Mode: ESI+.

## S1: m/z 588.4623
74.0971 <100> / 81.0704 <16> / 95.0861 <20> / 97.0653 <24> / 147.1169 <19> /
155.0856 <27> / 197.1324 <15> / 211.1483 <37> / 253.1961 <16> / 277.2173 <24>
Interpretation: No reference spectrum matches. Ranked ion formulas (unconfirmed): C36H62NO5+, score 0.84. Assuming C36H62NO5+: peaks explained: 277.2173 C18H29O2+, 253.1961 C19H25+, 211.1483 C16H19+, 197.1324 C15H17+, 155.0856 C12H11+, 147.1169 C11H15+, 97.0653 C6H9O+, 95.0861 C7H11+, 81.0704 C6H9+. RT = 641 s

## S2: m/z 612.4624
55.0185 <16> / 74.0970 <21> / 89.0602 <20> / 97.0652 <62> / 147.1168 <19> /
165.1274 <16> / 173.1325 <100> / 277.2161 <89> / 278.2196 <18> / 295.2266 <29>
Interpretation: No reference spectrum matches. Ranked ion formulas (unconfirmed): C38H62NO5+, score 0.82. Assuming C38H62NO5+: main product ions: 295.2266 C18H31O3+, 277.2161 C18H29O2+, 173.1325 C13H17+, 165.1274 C11H17O+, 147.1168 C11H15+, 97.0652 C6H9O+, 55.0185 C3H3O+. RT = 642 s

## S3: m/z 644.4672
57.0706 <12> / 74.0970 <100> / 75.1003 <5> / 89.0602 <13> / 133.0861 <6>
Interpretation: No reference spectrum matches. Ranked ion formulas (unconfirmed): C42H62NO4+, score 0.62. Assuming C42H62NO4+: fragments: 74.0970 C4H12N+, 57.0706 C4H9+. RT = 643 s

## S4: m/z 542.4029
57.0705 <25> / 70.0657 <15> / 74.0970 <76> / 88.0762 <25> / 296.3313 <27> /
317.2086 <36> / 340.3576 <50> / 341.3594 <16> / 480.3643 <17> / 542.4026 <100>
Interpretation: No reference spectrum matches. Formula: undetermined. By mass alone: 88.0762 C4H10NO+, 74.0970 C4H12N+, 70.0657 C4H8N+. Possible markers: 70.0657 (proline immonium). RT = 645 s

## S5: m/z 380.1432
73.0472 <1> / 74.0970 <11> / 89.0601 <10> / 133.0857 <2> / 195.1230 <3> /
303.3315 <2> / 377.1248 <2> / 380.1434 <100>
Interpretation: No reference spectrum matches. Formula: undetermined. By mass alone: 89.0601 C4H9O2+, 74.0970 C4H12N+. Possible markers: 89.0601 (polyethylene glycol unit). RT = 646 s

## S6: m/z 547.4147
69.0704 <59> C5H9+ / 74.0970 <100> / 81.0704 <77> C6H9+ / 95.0859 <77> C7H11+ / 137.1323 <69> C10H17+ /
211.1113 <66> C15H15O+ / 223.1119 <67> C16H15O+ / 253.1587 <58> C18H21O+ / 423.2888 <55> / 547.4161 <56> C37H55O3+ precursor
Interpretation: Tentative composition C37H55O3+. RT = 647 s

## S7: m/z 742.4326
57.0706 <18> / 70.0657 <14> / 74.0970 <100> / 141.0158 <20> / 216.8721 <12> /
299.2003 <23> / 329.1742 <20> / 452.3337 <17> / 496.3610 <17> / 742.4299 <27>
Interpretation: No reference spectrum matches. Formula: undetermined. By mass alone: 74.0970 C4H12N+, 70.0657 C4H8N+. RT = 647 s

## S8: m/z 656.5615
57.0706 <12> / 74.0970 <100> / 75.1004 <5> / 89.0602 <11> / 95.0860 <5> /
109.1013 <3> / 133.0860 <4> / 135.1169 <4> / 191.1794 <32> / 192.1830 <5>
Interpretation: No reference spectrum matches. Ranked ion formulas (unconfirmed): C42H74NO4+, score 0.83. Assuming C42H74NO4+: peaks explained: 191.1794 C14H23+, 95.0860 C7H11+, 57.0706 C4H9+. RT = 648 s

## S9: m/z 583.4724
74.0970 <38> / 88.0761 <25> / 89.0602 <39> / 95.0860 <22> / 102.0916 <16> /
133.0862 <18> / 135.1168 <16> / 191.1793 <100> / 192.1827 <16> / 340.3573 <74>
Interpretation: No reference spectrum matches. Formula: undetermined. By mass alone: 135.1168 C10H15+, 102.0916 C5H12NO+, 95.0860 C7H11+, 89.0602 C4H9O2+, 88.0761 C4H10NO+, 74.0970 C4H12N+. Possible markers: 89.0602 (polyethylene glycol unit). RT = 649 s

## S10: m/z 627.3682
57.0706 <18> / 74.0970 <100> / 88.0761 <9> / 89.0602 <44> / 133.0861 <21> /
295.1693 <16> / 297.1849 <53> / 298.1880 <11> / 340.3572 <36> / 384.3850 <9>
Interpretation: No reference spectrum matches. Formula: undetermined. By mass alone: 89.0602 C4H9O2+, 88.0761 C4H10NO+, 74.0970 C4H12N+. Possible markers: 89.0602 (polyethylene glycol unit). RT = 649 s

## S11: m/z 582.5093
57.0706 <13> C4H9+ / 74.0970 <100> / 89.0602 <22> / 95.0859 <7> C7H11+ / 133.0863 <10> /
135.1167 <6> C10H15+ / 191.1793 <41> C14H23+ / 192.1832 <5> / 299.2005 <8> C20H27O2+ / 340.3574 <6> C22H46NO+
Interpretation: Tentative composition C35H68NO5+. RT = 651 s

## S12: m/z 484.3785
74.0971 <6> C4H12N+ / 166.0862 <10> C9H12NO2+ / 180.1020 <17> C10H14NO2+ / 181.1090 <7> / 192.1021 <8> C11H14NO2+ /
220.1329 <6> C13H18NO2+ / 330.2424 <8> / 332.2580 <10> / 346.2741 <9> C22H36NO2+ loss of C9H14O / 484.3782 <100> C31H50NO3+ precursor
Interpretation: Tentative composition C31H50NO3+. RT = 651 s

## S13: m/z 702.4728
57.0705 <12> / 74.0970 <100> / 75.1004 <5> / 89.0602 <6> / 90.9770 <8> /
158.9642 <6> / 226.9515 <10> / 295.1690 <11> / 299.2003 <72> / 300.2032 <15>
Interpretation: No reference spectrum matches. Formula: undetermined. By mass alone: 89.0602 C4H9O2+, 74.0970 C4H12N+. RT = 653 s

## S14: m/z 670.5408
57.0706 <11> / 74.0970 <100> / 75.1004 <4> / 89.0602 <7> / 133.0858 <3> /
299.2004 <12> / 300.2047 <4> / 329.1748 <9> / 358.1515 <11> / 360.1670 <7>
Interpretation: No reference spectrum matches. Formula: undetermined. By mass alone: 89.0602 C4H9O2+, 74.0970 C4H12N+. RT = 654 s

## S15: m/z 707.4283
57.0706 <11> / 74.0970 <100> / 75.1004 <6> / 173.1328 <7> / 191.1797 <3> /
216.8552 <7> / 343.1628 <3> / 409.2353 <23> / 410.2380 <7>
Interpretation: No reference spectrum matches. Formula: undetermined. By mass alone: 173.1328 C13H17+, 74.0970 C4H12N+. RT = 655 s

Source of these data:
Source given for the study: environmental samples
Instrument: Q Exactive HF
Preparation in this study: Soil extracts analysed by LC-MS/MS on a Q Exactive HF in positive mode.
Method: positive mode LC-MS/MS, Q Exactive HF
Setting: forest
Material: forest soil
Dataset: Tuebingen Forest Soil Meta-Metabolome
MassIVE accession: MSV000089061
